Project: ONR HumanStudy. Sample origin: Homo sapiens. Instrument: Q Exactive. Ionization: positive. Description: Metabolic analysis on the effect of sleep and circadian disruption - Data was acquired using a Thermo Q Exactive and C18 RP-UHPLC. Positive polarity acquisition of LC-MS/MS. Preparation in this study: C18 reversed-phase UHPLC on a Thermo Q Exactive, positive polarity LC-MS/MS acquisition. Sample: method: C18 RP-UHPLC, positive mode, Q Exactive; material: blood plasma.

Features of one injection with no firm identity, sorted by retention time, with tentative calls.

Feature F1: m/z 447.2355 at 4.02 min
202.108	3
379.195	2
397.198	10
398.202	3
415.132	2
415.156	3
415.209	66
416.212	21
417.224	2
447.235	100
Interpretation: Tentative composition C23H36NaO7+. Estimated probability 0.83.
Assigned peaks: 447.235 C23H36NaO7+ precursor | 415.209 C22H32NaO6+ (CH4O lost)

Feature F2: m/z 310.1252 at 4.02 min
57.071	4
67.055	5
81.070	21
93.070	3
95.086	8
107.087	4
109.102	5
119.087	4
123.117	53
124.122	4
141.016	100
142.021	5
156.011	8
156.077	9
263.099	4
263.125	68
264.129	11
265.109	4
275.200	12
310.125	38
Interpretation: Tentative composition C13H21NNaO6+. Estimated probability 0.62.
Assigned peaks: 310.125 C13H21NNaO6+ precursor | 141.016 C4H6NaO4+ (C9H15NO2 lost) | 123.117 C9H15+ (C4H6NNaO6 lost) | 109.102 C8H13+ | 95.086 C7H11+ | 81.070 C6H9+ | 67.055 C5H7+

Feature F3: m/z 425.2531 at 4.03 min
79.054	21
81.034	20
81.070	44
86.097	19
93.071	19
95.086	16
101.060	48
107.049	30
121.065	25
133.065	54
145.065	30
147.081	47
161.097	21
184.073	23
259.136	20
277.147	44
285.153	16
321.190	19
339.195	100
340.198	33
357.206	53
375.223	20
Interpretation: Fragments with one fitting formula: 121.065 C8H9O+, 95.086 C7H11+, 93.071 C7H9+, 86.097 C5H12N+, 81.070 C6H9+, 81.034 C5H5O+, 79.054 C6H7+.

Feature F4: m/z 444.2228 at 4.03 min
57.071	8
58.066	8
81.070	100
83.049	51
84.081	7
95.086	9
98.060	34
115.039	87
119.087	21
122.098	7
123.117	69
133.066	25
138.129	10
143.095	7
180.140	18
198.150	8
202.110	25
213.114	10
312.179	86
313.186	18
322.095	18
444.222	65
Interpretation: Tentative composition C21H34NO9+. The call may need more than this one scan. Estimated probability 0.58.
Assigned peaks: 444.222 C21H34NO9+ precursor | 313.186 C13H29O8+ (C8H5NO lost) | 312.179 C16H26NO5+ (C5H8O4 lost) | 213.114 C14H15NO+• | 123.117 C9H15+ | 115.039 C5H7O3+ | 95.086 C7H11+ | 83.049 C5H7O+ | 81.070 C6H9+ | 57.071 C4H9+

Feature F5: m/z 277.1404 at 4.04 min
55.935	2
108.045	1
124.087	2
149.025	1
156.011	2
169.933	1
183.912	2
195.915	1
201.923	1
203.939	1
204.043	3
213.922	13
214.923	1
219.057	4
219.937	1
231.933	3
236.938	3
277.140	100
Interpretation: Tentative composition C14H22NaO4+. Another ion of the same compound would help confirm this.

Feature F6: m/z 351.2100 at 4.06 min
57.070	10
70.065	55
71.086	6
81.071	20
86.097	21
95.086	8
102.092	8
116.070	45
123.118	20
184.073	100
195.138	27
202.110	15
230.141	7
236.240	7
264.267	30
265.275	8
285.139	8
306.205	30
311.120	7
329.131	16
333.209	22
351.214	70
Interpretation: Fragments with one fitting formula: 116.070 C5H10NO2+, 102.092 C5H12NO+, 95.086 C7H11+, 86.097 C5H12N+, 81.071 C6H9+, 71.086 C5H11+, 70.065 C4H8N+, 57.070 C4H9+. Possible markers: 70.065 (proline immonium).

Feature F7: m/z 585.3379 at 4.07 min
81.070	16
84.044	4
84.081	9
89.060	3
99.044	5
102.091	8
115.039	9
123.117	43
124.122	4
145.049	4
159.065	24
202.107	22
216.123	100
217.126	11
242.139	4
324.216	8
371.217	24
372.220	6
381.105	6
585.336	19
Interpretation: Tentative composition C29H49N2O10+. Estimated probability 0.58.
Assigned peaks: 585.336 C29H49N2O10+ precursor | 371.217 C18H31N2O6+ | 324.216 C18H30NO4+ | 242.139 C12H20NO4+ | 216.123 C10H18NO4+ | 202.107 C9H16NO4+ | 159.065 C7H11O4+ | 145.049 C6H9O4+ | 123.117 C9H15+ | 115.039 C5H7O3+ | 102.091 C5H12NO+ | 99.044 C5H7O2+ | 84.081 C5H10N+ | 81.070 C6H9+

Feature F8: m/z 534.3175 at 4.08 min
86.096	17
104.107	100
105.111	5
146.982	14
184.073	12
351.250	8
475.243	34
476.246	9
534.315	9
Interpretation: Tentatively the lipid LPC 16:0;O (C24H50NO8P, [M+Na]+). Estimated probability 0.97.
Assigned peaks: 534.315 C24H50NNaO8P+ precursor | 475.243 C21H41NaO8P+ (C3H9N lost) | 351.250 C19H36NaO4+ (C5H14NO4P lost) | 146.982 C2H5NaO4P+ | 104.107 C5H14NO+ | 86.096 C5H12N+
